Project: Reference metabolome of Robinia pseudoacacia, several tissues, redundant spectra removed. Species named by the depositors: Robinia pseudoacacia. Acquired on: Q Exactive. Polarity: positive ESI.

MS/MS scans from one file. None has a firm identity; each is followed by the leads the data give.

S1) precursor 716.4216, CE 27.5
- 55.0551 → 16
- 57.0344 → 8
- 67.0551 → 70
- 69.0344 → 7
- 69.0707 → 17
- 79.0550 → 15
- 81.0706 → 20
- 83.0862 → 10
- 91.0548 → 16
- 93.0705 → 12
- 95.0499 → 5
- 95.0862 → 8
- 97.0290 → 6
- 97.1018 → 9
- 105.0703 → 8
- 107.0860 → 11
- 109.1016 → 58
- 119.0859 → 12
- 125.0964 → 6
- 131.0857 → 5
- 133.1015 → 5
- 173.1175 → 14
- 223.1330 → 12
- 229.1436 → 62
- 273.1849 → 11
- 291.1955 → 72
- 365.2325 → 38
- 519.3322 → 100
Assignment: Ion formula probably C36H62NO13+.
Assigned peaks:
- 55.0551 C4H7+
- 57.0344 C3H5O+
- 67.0551 C5H7+
- 69.0344 C4H5O+
- 69.0707 C5H9+
- 79.0550 C6H7+
- 81.0706 C6H9+
- 83.0862 C6H11+
- 91.0548 C7H7+
- 93.0705 C7H9+
- 95.0499 C6H7O+
- 95.0862 C7H11+
- 97.0290 C5H5O2+
- 97.1018 C7H13+
- 105.0703 C8H9+
- 107.0860 C8H11+
- 109.1016 C8H13+
- 119.0859 C9H11+
- 125.0964 C8H13O+
- 131.0857 C10H11+
- 133.1015 C10H13+
- 173.1175 C9H17O3+
- 223.1330 C13H19O3+
- 229.1436 C12H21O4+
- 273.1849 C18H25O2+
- 291.1955 C18H27O3+
- 365.2325 C21H33O5+
- 519.3322 C30H47O7+

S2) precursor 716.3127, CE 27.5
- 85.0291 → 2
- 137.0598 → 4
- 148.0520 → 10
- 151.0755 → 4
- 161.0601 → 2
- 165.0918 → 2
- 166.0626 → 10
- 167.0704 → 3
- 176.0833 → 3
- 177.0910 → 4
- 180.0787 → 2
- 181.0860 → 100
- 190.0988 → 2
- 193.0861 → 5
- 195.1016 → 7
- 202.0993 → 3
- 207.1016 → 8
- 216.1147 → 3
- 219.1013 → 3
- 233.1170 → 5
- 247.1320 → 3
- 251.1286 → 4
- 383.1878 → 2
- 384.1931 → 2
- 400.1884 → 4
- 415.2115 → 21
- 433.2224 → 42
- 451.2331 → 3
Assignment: Ion formula probably C33H50NO16+.
Assigned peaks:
- 148.0520 C9H8O2+•
- 151.0755 C9H11O2+
- 177.0910 C11H13O2+
- 181.0860 C10H13O3+
- 193.0861 C11H13O3+
- 195.1016 C11H15O3+
- 207.1016 C12H15O3+
- 233.1170 C14H17O3+
- 251.1286 C14H19O4+
- 415.2115 C24H31O6+
- 433.2224 C24H33O7+

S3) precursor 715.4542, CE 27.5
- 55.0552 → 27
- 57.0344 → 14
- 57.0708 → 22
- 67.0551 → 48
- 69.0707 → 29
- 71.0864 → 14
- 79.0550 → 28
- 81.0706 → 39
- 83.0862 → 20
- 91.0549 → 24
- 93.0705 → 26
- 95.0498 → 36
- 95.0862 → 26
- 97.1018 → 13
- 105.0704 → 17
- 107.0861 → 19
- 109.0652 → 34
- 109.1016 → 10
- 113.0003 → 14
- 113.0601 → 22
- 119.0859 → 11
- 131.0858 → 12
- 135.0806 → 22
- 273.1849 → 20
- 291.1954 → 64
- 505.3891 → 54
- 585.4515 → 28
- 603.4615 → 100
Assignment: Tentative formulas, best first: C38H68O10P+ (score 0.52, explains 70%). Top candidate: [M+H]+ of C38H67O10P. If C38H68O10P+: fragments: 603.4615 C37H63O6+, 505.3891 C31H53O5+, 291.1954 C18H27O3+, 273.1849 C18H25O2+, 135.0806 C9H11O+, 131.0858 C10H11+, 119.0859 C9H11+, 113.0601 C6H9O2+, 113.0003 CH6O4P+, 109.1016 C8H13+, 109.0652 C7H9O+, 107.0861 C8H11+, 105.0704 C8H9+, 97.1018 C7H13+, 95.0862 C7H11+, 95.0498 C6H7O+, 93.0705 C7H9+, 91.0549 C7H7+, 83.0862 C6H11+, 81.0706 C6H9+, 79.0550 C6H7+, 71.0864 C5H11+, 69.0707 C5H9+, 67.0551 C5H7+, 57.0708 C4H9+, 57.0344 C3H5O+, 55.0552 C4H7+. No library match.
